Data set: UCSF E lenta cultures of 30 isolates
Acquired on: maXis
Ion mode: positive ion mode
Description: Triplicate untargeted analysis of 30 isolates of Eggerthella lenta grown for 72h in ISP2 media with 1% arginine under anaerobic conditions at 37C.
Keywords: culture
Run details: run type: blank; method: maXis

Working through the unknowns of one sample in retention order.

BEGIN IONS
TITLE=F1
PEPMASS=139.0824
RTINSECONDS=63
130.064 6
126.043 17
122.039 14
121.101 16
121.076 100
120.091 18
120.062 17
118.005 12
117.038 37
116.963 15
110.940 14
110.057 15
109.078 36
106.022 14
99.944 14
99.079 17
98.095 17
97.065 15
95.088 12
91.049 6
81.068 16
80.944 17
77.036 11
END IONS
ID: No confident formula. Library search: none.

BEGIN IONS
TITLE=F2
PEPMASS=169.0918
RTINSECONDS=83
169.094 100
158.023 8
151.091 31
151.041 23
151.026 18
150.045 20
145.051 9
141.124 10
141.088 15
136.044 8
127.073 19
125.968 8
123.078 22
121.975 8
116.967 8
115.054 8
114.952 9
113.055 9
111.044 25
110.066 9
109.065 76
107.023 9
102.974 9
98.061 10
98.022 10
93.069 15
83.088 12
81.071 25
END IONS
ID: No confident formula. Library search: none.

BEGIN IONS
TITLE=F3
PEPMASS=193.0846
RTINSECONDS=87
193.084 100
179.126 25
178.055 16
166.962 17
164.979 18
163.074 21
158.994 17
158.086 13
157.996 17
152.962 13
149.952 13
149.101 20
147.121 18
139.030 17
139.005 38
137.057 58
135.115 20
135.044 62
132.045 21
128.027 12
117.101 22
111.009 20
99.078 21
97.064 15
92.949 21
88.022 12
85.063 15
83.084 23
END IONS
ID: Best ion formula, uncertain: C9H14NaO3+. A better scan would help confirm this.
